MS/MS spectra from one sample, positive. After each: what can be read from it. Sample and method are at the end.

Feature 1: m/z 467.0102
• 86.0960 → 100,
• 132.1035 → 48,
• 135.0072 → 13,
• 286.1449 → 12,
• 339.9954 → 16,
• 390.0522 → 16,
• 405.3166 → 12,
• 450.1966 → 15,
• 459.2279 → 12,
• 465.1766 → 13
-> Small ions: 132.1035 C6H14NO2+, 86.0960 C5H12N+. Often a marker: 86.0960 (leucine or isoleucine immonium); isomers are possible. No confident formula. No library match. RT = 151 s

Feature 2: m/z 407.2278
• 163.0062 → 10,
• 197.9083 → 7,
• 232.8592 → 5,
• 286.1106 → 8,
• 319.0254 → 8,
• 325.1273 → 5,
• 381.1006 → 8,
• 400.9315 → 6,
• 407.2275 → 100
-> Tentative composition C18H32N4NaO5+. This ion alone may not settle the call. RT = 152 s

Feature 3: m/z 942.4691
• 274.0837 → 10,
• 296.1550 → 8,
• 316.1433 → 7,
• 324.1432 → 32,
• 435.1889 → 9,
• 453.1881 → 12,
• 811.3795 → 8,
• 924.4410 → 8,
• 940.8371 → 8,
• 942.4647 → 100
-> Tentative composition C43H64N11O13+. Confidence 0.58. RT = 161 s.
Candidates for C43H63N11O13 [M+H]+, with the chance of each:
  CC(C)CC(NC(=O)C(CC(C)C)NC(=O)C(CO)NC(=O)C(C)NC(=O)C(CO)NC(=O)C(CCC(=O)O)NC(=O)C(Cc1c[nH]c2ccccc12)NC(=O)C(N)Cc1cnc[nH]1)C(=O)O (0.21)
  not listed (0.79)

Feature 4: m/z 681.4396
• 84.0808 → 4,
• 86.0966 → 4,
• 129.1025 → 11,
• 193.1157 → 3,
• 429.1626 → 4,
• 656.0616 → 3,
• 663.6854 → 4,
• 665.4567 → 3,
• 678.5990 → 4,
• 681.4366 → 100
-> Small ions: 86.0966 C5H12N+, 84.0808 C5H10N+. Often a marker: 86.0966 (leucine or isoleucine immonium), 84.0808 (lysine or pipecolate immonium); isomers are possible. No confident formula. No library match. RT = 215 s

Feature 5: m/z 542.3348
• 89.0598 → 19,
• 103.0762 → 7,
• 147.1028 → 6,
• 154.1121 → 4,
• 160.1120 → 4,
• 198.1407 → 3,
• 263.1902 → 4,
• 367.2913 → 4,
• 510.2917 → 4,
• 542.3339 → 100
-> Small ions: 89.0598 C4H9O2+. Often a marker: 89.0598 (polyethylene glycol unit); isomers are possible. No confident formula. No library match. RT = 232 s

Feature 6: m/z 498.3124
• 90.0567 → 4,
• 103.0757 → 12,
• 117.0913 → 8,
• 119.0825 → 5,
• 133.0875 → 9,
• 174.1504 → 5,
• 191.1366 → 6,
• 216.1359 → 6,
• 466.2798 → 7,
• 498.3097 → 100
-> Small ions: 90.0567 C3H8NO2+. No confident formula. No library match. RT = 232 s

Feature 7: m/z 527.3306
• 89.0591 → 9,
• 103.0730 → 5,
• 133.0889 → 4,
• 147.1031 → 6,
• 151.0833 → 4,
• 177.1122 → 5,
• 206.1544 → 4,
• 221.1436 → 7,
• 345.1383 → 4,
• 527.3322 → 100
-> Small ions: 89.0591 C4H9O2+. Often a marker: 89.0591 (polyethylene glycol unit); isomers are possible. No confident formula. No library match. RT = 239 s

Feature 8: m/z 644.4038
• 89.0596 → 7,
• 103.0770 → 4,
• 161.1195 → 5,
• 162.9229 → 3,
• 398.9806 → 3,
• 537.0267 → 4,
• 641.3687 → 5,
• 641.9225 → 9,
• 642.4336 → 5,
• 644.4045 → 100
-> Small ions: 103.0770 C5H11O2+, 89.0596 C4H9O2+. Often a marker: 89.0596 (polyethylene glycol unit); isomers are possible. No confident formula. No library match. RT = 244 s

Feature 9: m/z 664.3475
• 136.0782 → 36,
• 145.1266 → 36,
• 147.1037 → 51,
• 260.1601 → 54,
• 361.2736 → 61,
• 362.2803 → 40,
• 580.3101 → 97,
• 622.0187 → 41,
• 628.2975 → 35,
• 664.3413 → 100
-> No confident formula. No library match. RT = 250 s

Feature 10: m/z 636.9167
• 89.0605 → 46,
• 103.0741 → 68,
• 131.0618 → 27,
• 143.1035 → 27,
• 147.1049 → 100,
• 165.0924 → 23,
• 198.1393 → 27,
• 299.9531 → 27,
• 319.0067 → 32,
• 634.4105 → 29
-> Small ions: 89.0605 C4H9O2+. Often a marker: 89.0605 (polyethylene glycol unit); isomers are possible. No confident formula. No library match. RT = 259 s

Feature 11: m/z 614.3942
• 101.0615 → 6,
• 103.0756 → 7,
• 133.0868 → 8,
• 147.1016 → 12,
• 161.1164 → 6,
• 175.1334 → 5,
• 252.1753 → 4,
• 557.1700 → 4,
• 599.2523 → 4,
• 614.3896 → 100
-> Small ions: 101.0615 C5H9O2+. No confident formula. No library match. RT = 261 s

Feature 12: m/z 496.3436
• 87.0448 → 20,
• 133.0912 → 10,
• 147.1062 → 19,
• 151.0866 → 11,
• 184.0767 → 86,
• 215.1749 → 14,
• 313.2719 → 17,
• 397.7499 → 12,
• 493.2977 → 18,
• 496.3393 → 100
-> Fragments: 313.2719 C19H37O3+, 184.0767 C12H10NO+, 87.0448 C4H7O2+. Tentative composition C24H51NO7P+. Confidence 0.56. RT = 263 s

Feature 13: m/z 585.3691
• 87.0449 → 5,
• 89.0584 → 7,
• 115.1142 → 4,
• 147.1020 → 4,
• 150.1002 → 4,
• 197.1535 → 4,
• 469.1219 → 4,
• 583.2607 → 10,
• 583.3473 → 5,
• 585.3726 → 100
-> Small ions: 89.0584 C4H9O2+, 87.0449 C4H7O2+. Often a marker: 89.0584 (polyethylene glycol unit); isomers are possible. No confident formula. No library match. RT = 267 s

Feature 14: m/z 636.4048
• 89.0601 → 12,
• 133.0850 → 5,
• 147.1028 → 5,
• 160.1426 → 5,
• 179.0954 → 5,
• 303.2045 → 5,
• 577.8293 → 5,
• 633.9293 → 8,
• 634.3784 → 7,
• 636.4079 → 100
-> Small ions: 160.1426 C7H18N3O+, 89.0601 C4H9O2+. Often a marker: 89.0601 (polyethylene glycol unit); isomers are possible. No confident formula. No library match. RT = 271 s

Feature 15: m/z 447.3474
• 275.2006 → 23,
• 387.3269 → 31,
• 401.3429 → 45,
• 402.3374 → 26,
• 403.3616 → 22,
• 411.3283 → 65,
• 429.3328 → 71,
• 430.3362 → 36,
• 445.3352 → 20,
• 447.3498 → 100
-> Losses from the precursor: 2 H2O to 411.3283, CH2O2 to 401.3429, C2H4O2 to 387.3269. Main product ions: 429.3328 C28H45O3+, 411.3283 C28H43O2+. The ion is C28H47O4+. RT = 289 s

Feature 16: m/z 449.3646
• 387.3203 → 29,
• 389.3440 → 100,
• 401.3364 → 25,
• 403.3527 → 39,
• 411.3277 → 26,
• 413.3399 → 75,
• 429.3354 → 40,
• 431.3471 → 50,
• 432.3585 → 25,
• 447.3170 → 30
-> Losses from the precursor: 2 H2O to 413.3399, C2H4O2 to 389.3440. Peaks explained: 413.3399 C28H45O2+, 389.3440 C26H45O2+. Tentative composition C28H49O4+. RT = 296 s

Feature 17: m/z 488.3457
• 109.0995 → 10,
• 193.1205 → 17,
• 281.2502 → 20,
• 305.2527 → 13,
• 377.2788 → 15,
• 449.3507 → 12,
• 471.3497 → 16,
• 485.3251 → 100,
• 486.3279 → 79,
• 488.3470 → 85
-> No confident formula. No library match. RT = 298 s

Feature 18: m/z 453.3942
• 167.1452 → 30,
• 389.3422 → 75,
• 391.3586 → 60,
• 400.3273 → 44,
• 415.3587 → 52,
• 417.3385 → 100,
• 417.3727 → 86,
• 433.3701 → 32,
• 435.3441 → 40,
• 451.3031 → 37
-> Losses from the precursor: 2 H2O to 417.3727. No confident formula. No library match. RT = 311 s

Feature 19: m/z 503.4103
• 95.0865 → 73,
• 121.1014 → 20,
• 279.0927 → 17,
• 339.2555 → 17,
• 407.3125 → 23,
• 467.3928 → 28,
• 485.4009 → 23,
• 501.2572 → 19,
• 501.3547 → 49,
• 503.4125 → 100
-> Losses from the precursor: H2O to 485.4009, 2 H2O to 467.3928. Fragments: 485.4009 C32H53O3+, 467.3928 C32H51O2+, 407.3125 C25H43O4+, 339.2555 C20H35O4+, 121.1014 C9H13+, 95.0865 C7H11+. Tentative composition C32H55O4+. RT = 311 s

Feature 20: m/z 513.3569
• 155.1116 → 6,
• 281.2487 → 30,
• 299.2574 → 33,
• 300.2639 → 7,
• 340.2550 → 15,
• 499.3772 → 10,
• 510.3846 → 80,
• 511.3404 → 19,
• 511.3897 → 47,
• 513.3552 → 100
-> Tentative composition C30H50NaO5+. This ion alone may not settle the call. RT = 318 s

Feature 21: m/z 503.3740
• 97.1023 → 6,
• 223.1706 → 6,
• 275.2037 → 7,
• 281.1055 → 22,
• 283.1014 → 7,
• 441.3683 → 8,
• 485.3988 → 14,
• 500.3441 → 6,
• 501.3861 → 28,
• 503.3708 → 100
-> Small ions: 97.1023 C7H13+. No confident formula. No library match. RT = 321 s

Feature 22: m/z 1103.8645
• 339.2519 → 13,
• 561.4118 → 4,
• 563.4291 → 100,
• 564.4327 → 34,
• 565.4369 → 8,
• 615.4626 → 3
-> Tentative composition C64H120NaO12+. This ion alone may not settle the call. Some main peaks are unassigned, so the spectrum may be mixed. RT = 329 s

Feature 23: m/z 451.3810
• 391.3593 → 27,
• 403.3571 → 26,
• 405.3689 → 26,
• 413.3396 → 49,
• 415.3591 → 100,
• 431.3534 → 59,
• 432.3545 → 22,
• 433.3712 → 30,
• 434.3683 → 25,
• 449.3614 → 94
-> Losses from the precursor: H2O to 433.3712, 2 H2O to 415.3591, C2H4O2 to 391.3593. Fragment formulas: 433.3712 C28H49O3+, 415.3591 C28H47O2+, 403.3571 C27H47O2+, 391.3593 C26H47O2+. Tentative composition C28H51O4+. RT = 337 s

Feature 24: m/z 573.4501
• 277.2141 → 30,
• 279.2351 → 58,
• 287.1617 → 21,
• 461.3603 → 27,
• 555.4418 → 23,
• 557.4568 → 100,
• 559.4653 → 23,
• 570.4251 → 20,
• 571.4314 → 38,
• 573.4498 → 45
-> Losses from the precursor: H2O to 555.4418. Peaks explained: 461.3603 C29H49O4+, 279.2351 C18H31O2+, 277.2141 C18H29O2+. Tentative composition C36H61O5+. Confidence 0.78. RT = 339 s

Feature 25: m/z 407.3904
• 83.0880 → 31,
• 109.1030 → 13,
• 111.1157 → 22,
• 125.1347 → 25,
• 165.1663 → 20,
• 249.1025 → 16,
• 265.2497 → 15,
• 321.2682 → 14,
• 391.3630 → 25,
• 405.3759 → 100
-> Small ions: 111.1157 C8H15+, 109.1030 C8H13+. No confident formula. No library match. RT = 342 s

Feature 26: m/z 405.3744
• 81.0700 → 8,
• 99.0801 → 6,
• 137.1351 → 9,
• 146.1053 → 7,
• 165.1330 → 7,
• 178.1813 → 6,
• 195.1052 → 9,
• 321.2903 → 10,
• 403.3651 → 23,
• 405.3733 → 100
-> No confident formula. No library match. RT = 345 s

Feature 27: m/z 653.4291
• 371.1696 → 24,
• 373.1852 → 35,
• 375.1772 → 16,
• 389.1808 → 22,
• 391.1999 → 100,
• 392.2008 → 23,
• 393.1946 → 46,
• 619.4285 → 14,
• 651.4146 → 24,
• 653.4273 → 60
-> Formula candidates: C37H57N4O6+ 0.21. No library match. RT = 358 s

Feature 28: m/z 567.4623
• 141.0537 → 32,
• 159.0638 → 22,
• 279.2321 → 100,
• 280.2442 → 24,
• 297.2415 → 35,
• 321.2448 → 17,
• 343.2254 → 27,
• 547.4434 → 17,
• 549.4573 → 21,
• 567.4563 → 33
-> Assigned ions: 297.2415 C18H33O3+, 279.2321 C18H31O2+. Tentative composition C34H63O6+. Confidence 0.80. RT = 360 s

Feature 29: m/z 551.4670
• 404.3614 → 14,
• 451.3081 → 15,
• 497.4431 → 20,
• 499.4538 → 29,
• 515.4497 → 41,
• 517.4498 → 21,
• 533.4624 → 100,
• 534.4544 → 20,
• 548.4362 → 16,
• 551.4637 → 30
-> Losses from the precursor: 2 H2O to 515.4497. Tentative composition C34H63O5+. A better scan would help confirm this. Confidence 0.75. RT = 360 s

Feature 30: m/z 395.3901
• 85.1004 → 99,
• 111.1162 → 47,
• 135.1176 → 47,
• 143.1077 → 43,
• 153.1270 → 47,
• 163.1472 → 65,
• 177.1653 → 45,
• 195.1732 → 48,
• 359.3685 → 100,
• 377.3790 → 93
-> Losses from the precursor: H2O to 377.3790, 2 H2O to 359.3685. Tentative composition C26H51O2+. A better scan would help confirm this. Confidence 0.84. RT = 361 s

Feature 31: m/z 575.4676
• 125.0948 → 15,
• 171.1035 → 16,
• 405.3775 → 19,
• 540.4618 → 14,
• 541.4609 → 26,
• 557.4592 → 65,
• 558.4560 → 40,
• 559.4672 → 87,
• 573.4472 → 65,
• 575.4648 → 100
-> Losses from the precursor: H2O to 557.4592. Fragments: 557.4592 C36H61O4+, 405.3775 C27H49O2+, 171.1035 C9H15O3+, 125.0948 C8H13O+. Tentative composition C36H63O5+. RT = 361 s

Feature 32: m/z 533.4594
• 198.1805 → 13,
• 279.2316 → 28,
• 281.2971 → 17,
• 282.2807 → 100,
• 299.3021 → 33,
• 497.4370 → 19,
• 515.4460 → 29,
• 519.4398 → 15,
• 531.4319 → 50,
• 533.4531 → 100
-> Losses from the precursor: H2O to 515.4460, 2 H2O to 497.4370. No confident formula. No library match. RT = 362 s

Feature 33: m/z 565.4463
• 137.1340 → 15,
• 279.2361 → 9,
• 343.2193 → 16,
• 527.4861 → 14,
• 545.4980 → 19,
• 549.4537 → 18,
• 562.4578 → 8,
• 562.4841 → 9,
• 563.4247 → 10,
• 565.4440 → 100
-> Small ions: 137.1340 C10H17+. No confident formula. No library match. RT = 364 s

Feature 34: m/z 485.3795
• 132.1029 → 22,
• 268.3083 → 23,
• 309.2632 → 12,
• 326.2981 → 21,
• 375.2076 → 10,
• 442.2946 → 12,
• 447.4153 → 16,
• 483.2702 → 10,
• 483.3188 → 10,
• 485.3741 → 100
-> No confident formula. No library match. RT = 365 s

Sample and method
Species: Homo sapiens
MS platform: maXis
Preparation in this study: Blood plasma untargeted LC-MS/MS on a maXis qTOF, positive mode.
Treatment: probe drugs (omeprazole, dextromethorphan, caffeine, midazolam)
Clinical group: before antibiotics
Material: blood plasma
Method: LC-MS/MS positive mode maXis
Time: 000 min after dosing
Project: INN - Drug Metabolism Blood
Keywords: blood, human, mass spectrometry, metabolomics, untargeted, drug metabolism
